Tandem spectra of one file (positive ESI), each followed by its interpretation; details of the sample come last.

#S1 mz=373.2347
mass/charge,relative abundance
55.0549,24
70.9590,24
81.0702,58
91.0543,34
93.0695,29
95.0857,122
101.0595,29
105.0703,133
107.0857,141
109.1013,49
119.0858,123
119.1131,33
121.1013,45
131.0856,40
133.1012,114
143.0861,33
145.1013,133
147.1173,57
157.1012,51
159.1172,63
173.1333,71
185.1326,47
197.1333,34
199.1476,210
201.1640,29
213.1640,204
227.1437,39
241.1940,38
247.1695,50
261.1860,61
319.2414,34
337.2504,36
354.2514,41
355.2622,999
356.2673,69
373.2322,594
Fragments with one fitting formula: 159.1172 C12H15+, 157.1012 C12H13+, 147.1173 C11H15+, 145.1013 C11H13+, 133.1012 C10H13+, 119.0858 C9H11+, 107.0857 C8H11+, 105.0703 C8H9+, 95.0857 C7H11+, 81.0702 C6H9+. Observed at 4.2 min.

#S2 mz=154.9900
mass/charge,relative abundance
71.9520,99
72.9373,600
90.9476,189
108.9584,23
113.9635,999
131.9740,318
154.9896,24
Likely inorganic or metal-containing ion. Estimated probability 0.80. Observed at 4.2 min.

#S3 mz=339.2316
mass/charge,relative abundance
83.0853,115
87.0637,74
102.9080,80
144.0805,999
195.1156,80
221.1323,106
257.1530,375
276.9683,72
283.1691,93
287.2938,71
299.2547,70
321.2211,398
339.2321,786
Best ion formula, uncertain: C23H31O2+. A better scan would help confirm this. Observed at 4.2 min.

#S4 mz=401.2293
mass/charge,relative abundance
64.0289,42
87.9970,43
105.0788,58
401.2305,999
Best ion formula, uncertain: C22H34NaO5+. Observed at 4.3 min.

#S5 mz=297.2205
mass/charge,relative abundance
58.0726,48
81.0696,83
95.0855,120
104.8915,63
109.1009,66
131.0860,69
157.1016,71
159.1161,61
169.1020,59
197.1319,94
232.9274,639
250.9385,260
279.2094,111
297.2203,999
Ion formula C21H29O+; adduct and structure open. Observed at 4.4 min.

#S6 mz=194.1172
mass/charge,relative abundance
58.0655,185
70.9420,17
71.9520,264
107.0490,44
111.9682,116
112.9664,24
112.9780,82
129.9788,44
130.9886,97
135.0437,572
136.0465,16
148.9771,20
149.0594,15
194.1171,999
C11H16NO2+; most likely C11H16NO2 as [M]+. No structure assigned. Estimated probability 0.81. Observed at 4.4 min.
Chance of each structure for C11H16NO2 [M]+: (4-carboxyphenyl)methyl-trimethylazanium, C[N+](C)(C)Cc1ccc(C(=O)O)cc1 (0.48) | (3-carboxyphenyl)methyl-trimethylazanium, C[N+](C)(C)Cc1cccc(C(=O)O)c1 (0.03) | not listed (0.49)
Peaks: 194.1171: C11H16NO2+ (precursor) | 135.0437: C8H7O2+ | 107.0490: C7H7O+ | 58.0655: C3H8N+

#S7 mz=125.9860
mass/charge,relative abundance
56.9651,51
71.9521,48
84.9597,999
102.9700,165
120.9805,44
Reads as calcium adduct ion (CaC3H4NO2+). Estimated probability 0.65. Observed at 4.4 min.

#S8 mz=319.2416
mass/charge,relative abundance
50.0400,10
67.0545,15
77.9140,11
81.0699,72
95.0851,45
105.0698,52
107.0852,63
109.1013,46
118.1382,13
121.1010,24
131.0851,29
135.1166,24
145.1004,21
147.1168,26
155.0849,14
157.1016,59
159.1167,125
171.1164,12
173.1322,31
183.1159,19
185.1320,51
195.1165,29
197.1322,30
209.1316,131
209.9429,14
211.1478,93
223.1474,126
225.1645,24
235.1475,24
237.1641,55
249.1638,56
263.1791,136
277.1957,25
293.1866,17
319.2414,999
Best ion formula, uncertain: C24H31+. This ion alone may not settle the call. Estimated probability 0.90. Observed at 4.4 min.
Peaks: 319.2414: C24H31+ (precursor) | 277.1957: C21H25+ | 263.1791: C20H23+ | 249.1638: C19H21+ | 237.1641: C18H21+ | 235.1475: C18H19+ | 225.1645: C17H21+ | 223.1474: C17H19+ | 211.1478: C16H19+ | 209.1316: C16H17+ | 197.1322: C15H17+ | 195.1165: C15H15+ | 185.1320: C14H17+ | 183.1159: C14H15+ | 173.1322: C13H17+ | 171.1164: C13H15+ | 159.1167: C12H15+ | 157.1016: C12H13+ | 155.0849: C12H11+ | 147.1168: C11H15+ | 145.1004: C11H13+ | 135.1166: C10H15+ | 131.0851: C10H11+ | 121.1010: C9H13+ | 109.1013: C8H13+ | 107.0852: C8H11+ | 105.0698: C8H9+ | 95.0851: C7H11+ | 81.0699: C6H9+ | 67.0545: C5H7+

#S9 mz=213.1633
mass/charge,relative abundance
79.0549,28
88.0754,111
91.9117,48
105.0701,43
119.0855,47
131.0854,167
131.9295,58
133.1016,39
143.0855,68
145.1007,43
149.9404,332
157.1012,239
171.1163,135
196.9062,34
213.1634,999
Ion formula C16H21+; adduct and structure open. Estimated probability 0.99. Observed at 4.5 min.
Chance of each structure for C16H22O [M+H-H2O]+: 1,1,4a-trimethyl-3,4,9,9a-tetrahydro-2H-fluoren-9-ol, CC1(C)CCCC2(C)c3ccccc3C(O)C12 (0.08) | 1,4a-dimethyl-2,3,4,9,10,10a-hexahydrophenanthren-1-ol, CC1(O)CCCC2(C)c3ccccc3CCC12 (0.06) | 2,4a-dimethyl-1,3,4,9,10,10a-hexahydrophenanthren-2-ol, CC1(O)CCC2(C)c3ccccc3CCC2C1 (0.05) | not listed (0.81)
Peaks: 213.1634: C16H21+ (precursor) | 171.1163: C13H15+ | 157.1012: C12H13+ | 145.1007: C11H13+ | 143.0855: C11H11+ | 133.1016: C10H13+ | 131.0854: C10H11+ | 119.0855: C9H11+ | 105.0701: C8H9+ | 79.0549: C6H7+

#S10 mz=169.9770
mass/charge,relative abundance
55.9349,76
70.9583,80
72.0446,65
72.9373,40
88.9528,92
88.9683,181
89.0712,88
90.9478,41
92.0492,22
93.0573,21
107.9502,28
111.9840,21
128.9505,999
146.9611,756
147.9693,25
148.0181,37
Likely inorganic or metal-containing ion. Estimated probability 0.80. Observed at 4.5 min.

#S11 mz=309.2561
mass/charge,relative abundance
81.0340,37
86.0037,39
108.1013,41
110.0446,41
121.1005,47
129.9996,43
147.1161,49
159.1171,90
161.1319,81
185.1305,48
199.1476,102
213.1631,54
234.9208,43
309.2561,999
Best ion formula, uncertain: C23H33+. May be an in-source fragment. Estimated probability 0.73. Observed at 4.5 min.
Peaks: 309.2561: C23H33+ (precursor) | 213.1631: C16H21+ | 199.1476: C15H19+ | 161.1319: C12H17+ | 159.1171: C12H15+ | 147.1161: C11H15+ | 121.1005: C9H13+

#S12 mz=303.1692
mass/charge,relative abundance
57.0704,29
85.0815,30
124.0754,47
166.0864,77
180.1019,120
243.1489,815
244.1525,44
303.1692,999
[M+H]+ of C17H22N2O3; a weak lead is CCC1=C(C)C(=O)NC1=Cc1[nH]c(C)c(CCC(=O)O)c1C or something close to it. Likely class: Tetrapyrroles and derivatives. Estimated probability 0.51. Observed at 4.6 min.
Chance of each structure for C17H22N2O3 [M+H]+: CCC1=C(C)C(=O)NC1=Cc1[nH]c(C)c(CCC(=O)O)c1C (0.29) | CCC1=C(CC)C(=Cc2[nH]cc(CCC(=O)O)c2C)NC1=O (0.05) | CCC1=C(C)C(=O)NC1=Cc1cc(C)c(CCCC(=O)O)[nH]1 (0.04) | not listed (0.62)
Peaks: 303.1692: C17H23N2O3+ (precursor) | 243.1489: C15H19N2O+ | 180.1019: C10H14NO2+ | 166.0864: C9H12NO2+ | 124.0754: C7H10NO+

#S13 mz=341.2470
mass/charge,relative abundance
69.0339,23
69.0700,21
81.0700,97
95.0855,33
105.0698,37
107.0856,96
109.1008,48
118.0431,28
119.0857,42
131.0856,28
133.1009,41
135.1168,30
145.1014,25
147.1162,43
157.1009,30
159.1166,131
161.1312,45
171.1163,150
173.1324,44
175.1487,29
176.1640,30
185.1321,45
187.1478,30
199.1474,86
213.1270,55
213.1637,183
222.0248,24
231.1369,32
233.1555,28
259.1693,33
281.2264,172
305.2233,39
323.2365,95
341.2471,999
C23H33O2+; most likely C23H36O4 as [M+H-2H2O]+. No structure assigned. Likely class: Steroids and steroid derivatives. Estimated probability 0.83. Observed at 4.6 min.
Chance of each structure for C23H36O4 [M+H-2H2O]+: CC(CC(=O)O)C1CCC2C3C=CC4CC(O)CCC4(C)C3CC(O)C12C (0.08) | CC(CC(=O)O)C1C=CC2C3C(O)CC4CC(O)CCC4(C)C3CCC12C (in silico) (0.03) | not listed (0.89)
Peaks: 341.2471: C23H33O2+ (precursor) | 323.2365: C23H31O+ | 281.2264: C21H29+ | 259.1693: C17H23O2+ | 231.1369: C15H19O2+ | 213.1637: C16H21+ | 213.1270: C15H17O+ | 199.1474: C15H19+ | 187.1478: C14H19+ | 185.1321: C14H17+ | 175.1487: C13H19+ | 173.1324: C13H17+ | 171.1163: C13H15+ | 159.1166: C12H15+ | 157.1009: C12H13+ | 147.1162: C11H15+ | 145.1014: C11H13+ | 135.1168: C10H15+ | 133.1009: C10H13+ | 131.0856: C10H11+ | 119.0857: C9H11+ | 109.1008: C8H13+ | 107.0856: C8H11+ | 105.0698: C8H9+ | 95.0855: C7H11+ | 81.0700: C6H9+ | 69.0700: C5H9+ | 69.0339: C4H5O+

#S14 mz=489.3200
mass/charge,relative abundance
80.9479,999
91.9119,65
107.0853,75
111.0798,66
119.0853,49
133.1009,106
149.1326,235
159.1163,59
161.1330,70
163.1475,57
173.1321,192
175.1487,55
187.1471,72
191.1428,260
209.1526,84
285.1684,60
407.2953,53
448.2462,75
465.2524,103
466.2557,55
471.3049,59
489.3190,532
Best ion formula, uncertain: C27H46NaO6+. A better scan would help confirm this. Observed at 4.6 min.

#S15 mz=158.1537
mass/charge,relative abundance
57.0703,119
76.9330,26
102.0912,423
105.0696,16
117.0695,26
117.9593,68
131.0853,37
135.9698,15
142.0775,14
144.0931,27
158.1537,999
C9H20NO+; most likely C9H19NO as [M+H]+. No structure assigned. A better scan would help confirm this. Estimated probability 0.93. Observed at 4.6 min.
Peaks: 158.1537: C9H20NO+ (precursor) | 102.0912: C5H12NO+ | 57.0703: C4H9+

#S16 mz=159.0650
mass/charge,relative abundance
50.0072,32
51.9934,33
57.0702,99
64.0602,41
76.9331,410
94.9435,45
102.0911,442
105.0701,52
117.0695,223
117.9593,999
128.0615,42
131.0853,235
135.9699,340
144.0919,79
Likely inorganic or metal-containing ion. A better scan would help confirm this. Estimated probability 0.78. Observed at 4.7 min.

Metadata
Organism: Rattus norvegicus
Instrument: Q Exactive
Extract: 50% MeOH
Method: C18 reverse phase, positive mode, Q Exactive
Setting: site MI
Material: cecum
Dataset: CMI - SEED - Cecum Metabolomics
